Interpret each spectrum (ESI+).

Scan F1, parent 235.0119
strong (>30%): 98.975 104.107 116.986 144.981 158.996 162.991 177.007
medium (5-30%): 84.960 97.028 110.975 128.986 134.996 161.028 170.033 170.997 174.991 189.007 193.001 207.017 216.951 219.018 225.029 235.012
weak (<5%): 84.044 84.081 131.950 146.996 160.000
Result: Probably not a sample metabolite as such: calcium adduct ion, CaC6H11O7+. Confidence 0.92. Retention 0.3 min.

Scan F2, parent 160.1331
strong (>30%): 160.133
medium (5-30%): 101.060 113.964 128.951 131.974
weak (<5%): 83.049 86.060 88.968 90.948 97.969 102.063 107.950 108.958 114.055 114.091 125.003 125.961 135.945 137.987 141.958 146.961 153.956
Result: Tentative composition C8H18NO2+. Retention 0.3 min.

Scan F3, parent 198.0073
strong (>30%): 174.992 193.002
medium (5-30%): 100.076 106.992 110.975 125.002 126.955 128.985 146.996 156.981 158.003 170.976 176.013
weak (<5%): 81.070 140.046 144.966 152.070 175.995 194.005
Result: Probably not a sample metabolite as such: calcium adduct ion, CaC6H8NO4+. Confidence 0.94. Retention 0.4 min.

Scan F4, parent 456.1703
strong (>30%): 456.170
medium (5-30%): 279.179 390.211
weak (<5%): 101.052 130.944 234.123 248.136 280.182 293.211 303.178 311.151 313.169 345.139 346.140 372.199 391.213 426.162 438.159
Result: The ion is C17H30NO13+. This scan alone may not settle the call. Retention 0.5 min.

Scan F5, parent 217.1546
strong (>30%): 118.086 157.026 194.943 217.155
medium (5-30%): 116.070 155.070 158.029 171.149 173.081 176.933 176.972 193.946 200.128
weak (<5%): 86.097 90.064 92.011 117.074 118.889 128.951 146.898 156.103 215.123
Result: The ion is C10H21N2O3+. This scan alone may not settle the call. Retention 0.5 min.

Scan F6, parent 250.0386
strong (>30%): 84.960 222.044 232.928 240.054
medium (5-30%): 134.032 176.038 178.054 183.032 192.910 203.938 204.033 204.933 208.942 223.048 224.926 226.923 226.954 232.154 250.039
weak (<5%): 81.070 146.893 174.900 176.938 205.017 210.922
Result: Probably not a sample metabolite as such: calcium adduct ion, CaC10H12NO4+. Confidence 0.76. Retention 0.6 min.

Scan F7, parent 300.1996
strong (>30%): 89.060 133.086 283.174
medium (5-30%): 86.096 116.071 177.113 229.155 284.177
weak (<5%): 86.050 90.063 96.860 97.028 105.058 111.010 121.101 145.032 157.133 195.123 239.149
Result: Mass differences fit NH3 to 283.174. Formula: undetermined. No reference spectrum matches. Retention 0.9 min.

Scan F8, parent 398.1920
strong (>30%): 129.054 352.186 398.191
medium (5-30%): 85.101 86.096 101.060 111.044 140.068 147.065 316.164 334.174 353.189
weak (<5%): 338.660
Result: Mass differences fit CH2O2 to 352.186. Candidate ion formulas, none certain: C18H28N3O7+ (77% of fragment height). If right, neutral C18H27N3O7, [M+H]+. Assuming C18H28N3O7+: main product ions: 352.186 C17H26N3O5+, 147.065 C6H11O4+, 129.054 C6H9O3+, 111.044 C6H7O2+, 101.060 C5H9O2+, 86.096 C5H12N+, 85.101 C6H13+. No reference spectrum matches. Retention 1.0 min.

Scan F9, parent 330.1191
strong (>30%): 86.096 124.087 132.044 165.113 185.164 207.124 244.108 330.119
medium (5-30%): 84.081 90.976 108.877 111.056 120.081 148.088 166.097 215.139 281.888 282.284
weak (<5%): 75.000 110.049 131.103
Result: Formula: undetermined. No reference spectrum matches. Retention 1.1 min.

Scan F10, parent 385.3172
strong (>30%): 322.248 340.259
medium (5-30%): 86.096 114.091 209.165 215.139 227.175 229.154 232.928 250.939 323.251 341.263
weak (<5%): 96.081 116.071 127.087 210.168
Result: Mass differences fit C2H7N to 340.259. Candidate ion formulas, none certain: C20H41N4O3+ (66% of fragment height). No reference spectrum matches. Retention 1.1 min.

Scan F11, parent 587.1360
strong (>30%): 569.126 [C26H26NaO13+ (H2O lost)] 570.129 587.137 [C26H28NaO14+ (precursor)]
medium (5-30%): 78.061 86.097 88.903 129.884 263.248 293.050 [C10H13O10+] 464.892 479.089 497.099 551.117
weak (<5%): 96.942
Result: C26H28NaO14+; most likely C26H28O14 as [M+Na]+. No structure assigned. Confidence 0.81. Retention 1.1 min.
Candidates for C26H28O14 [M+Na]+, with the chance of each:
- Schaftoside, O=c1cc(-c2ccc(O)cc2)oc2c(C3OCC(O)C(O)C3O)c(O)c(C3OC(CO)C(O)C(O)C3O)c(O)c12 0.14
- Apigenin 6-C-glucoside 8-C-arabinoside, O=c1cc(-c2ccc(O)cc2)oc2c(C3OC(CO)C(O)C3O)c(O)c(C3OC(CO)C(O)C(O)C3O)c(O)c12 0.05
- 6-C-(alpha-arabinosyl)-8-C-(beta-arabinosyl)chrysoeriol, COc1cc(-c2cc(=O)c3c(O)c(C4OCC(O)C(O)C4O)c(O)c(C4OCC(O)C(O)C4O)c3o2)ccc1O 0.04
- other 0.77

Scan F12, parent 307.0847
strong (>30%): 204.044 [C6H10N3O3S+ (C7H5N lost)] 307.085 [C13H15N4O3S+ (precursor)]
medium (5-30%): 120.044 [C7H6NO+ (*c1ccc(NC=O)cc1)] 123.079 [C6H9N3+•] 124.087 [C6H10N3+ (*Nc1nc(C)cc(C)n1)] 136.039 [C7H6NO2+ (C6H9N3OS lost)] 148.050 [C7H6N3O+ (C6H9NO2S lost)] 184.006 [C7H6NO3S+ (*S(=O)(=O)c1ccc(NC=O)cc1)] 241.108 [C13H13N4O+ (H2O2S lost)]
weak (<5%): 86.096 93.034 [C6H5O+] 95.060 108.044 [C6H6NO+ (C7H9N3O2S lost)] 122.071 [C6H8N3+ (*Nc1nc(C)cc(C)n1)] 125.090 126.127 138.055 177.050 185.011 186.033 205.046 207.137 214.002 242.112
Result: Likely Cc1cc(C)nc(NS(=O)(=O)c2ccc(NC=O)cc2)n1 (C13H14N4O3S, [M+H]+). Class: Benzene and substituted derivatives. Confidence 0.73. Retention 1.1 min.
Candidates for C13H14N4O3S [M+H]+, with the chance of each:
- Cc1cc(C)nc(NS(=O)(=O)c2ccc(NC=O)cc2)n1 0.73
- other 0.27

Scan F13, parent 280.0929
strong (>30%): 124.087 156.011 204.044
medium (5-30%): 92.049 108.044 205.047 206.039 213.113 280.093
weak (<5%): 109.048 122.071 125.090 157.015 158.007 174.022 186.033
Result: Formula: undetermined. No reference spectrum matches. Retention 1.2 min.

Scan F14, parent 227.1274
strong (>30%): 121.101 [C9H13+ (C3H6O4 lost)] 191.106 [C12H15O2+ (2 H2O lost)]
medium (5-30%): 84.960 85.065 [C5H9O+ (C7H10O3 lost)] 90.977 93.070 [C7H9+ (C5H10O4 lost)] 107.085 [C8H11+ (C4H8O4 lost)] 114.091 119.085 [C9H11+ (C3H8O4 lost)] 122.104 128.951 131.085 [C10H11+ (C2H8O4 lost)] 135.117 [C10H15+ (C2H4O4 lost)] 145.101 [C11H13+ (CH6O4 lost)] 149.096 [C10H13O+ (C2H6O3 lost)] 162.007 163.112 [C11H15O+ (CH2O2 + H2O lost)] 163.940 167.106 [C10H15O2+ (C2H4O2 lost)] 181.122 [C11H17O2+ (CH2O2 lost)] 181.951 186.956 192.110 209.117 [C12H17O3+ (H2O lost)] 227.127 [C12H19O4+ (precursor)]
weak (<5%): 143.996 144.992 187.003
Result: C12H19O4+; most likely C12H18O4 as [M+H]+. No structure assigned. Confidence 0.89. Retention 1.2 min.
Candidates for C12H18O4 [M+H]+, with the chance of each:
- O=C(O)CC1CCC2C(CC(=O)O)CCC12 0.12
- 2-[3-(carboxymethyl)-2-bicyclo[2.2.2]octanyl]acetic acid, O=C(O)CC1C2CCC(CC2)C1CC(=O)O 0.06
- other 0.82

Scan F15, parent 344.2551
strong (>30%): 86.096 [C5H12N+] 185.165 [C10H21N2O+ (C7H13NO3 lost)] 213.160 [C11H21N2O2+ (C6H13NO2 lost)]
medium (5-30%): 105.033 [C7H5O+] 163.075 [C10H11O2+ (C7H23N3O2 lost)] 186.168 302.074
weak (<5%): 81.070 84.081 87.100 89.060 91.927 164.080 196.083 231.168 245.185 253.141 303.070 317.889
Result: [M+H]+ of C17H33N3O4; a weak lead is Val-Leu-Ile, CCC(C)C(NC(=O)C(CC(C)C)NC(=O)C(N)C(C)C)C(=O)O or something close to it. Class: Polypeptides. Confidence 0.51. Retention 1.2 min.

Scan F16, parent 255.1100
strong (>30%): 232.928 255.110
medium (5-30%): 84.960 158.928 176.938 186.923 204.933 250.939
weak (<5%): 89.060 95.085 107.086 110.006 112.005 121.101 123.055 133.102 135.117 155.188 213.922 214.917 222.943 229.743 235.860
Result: The ion is C13H16N2NaO2+. This ion alone may not settle the call. Some main peaks are unassigned, so the spectrum may be mixed. Retention 1.2 min.

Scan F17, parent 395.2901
strong (>30%): 377.279 [C22H37N2O3+ (H2O lost)] 378.283 395.290 [C22H39N2O4+ (precursor)]
medium (5-30%): 81.070 [C6H9+] 86.096 [C5H12N+] 93.070 [C7H9+] 95.049 [C6H7O+] 95.085 [C7H11+] 100.082 107.086 [C8H11+] 109.101 [C8H13+] 111.081 [C7H11O+] 113.089 137.132 [C10H17+] 216.989 225.164 227.176 [C12H23N2O2+ (C10H16O2 lost)] 243.177 253.159 271.169 342.241 359.269 [C22H35N2O2+ (2 H2O lost)] 360.253 [C22H34NO3+ (H2O + NH3 lost)]
Result: C22H39N2O4+; most likely C22H38N2O4 as [M+H]+. No structure assigned. Confidence 0.86. Retention 1.3 min.

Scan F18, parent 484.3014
strong (>30%): 484.301 [C24H42N3O7+ (precursor)]
medium (5-30%): 110.071 [C5H8N3+] 140.068 156.077 [C6H10N3O2+] 438.296 [C23H40N3O5+ (CH2O2 lost)]
weak (<5%): 80.947 90.976 95.061 [C5H7N2+] 106.017 112.087 [C5H10N3+] 112.126 193.808 265.962 420.285 [C23H38N3O4+ (CH2O2 + H2O lost)] 439.298 466.291 [C24H40N3O6+ (H2O lost)] 477.844
Result: C24H42N3O7+; most likely C24H41N3O7 as [M+H]+. No structure assigned. Class: Carboxylic acids and derivatives. Confidence 0.79. Retention 1.3 min.
Candidates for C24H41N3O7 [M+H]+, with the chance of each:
- CC(CCCCCCCCCC(=O)NC(Cc1cnc[nH]1)C(=O)O)OC1OC(C)C(O)CC1O (in silico) 0.11
- other 0.89

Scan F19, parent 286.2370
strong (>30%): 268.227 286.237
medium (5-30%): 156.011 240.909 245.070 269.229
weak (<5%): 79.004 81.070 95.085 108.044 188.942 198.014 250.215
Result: Mass differences fit H2O to 268.227. Formula: undetermined. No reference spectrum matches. Retention 1.3 min.

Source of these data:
Acquired on: Q Exactive
This injection: method: C18 UHPLC, Q Exactive, positive mode; run type: blank
Study: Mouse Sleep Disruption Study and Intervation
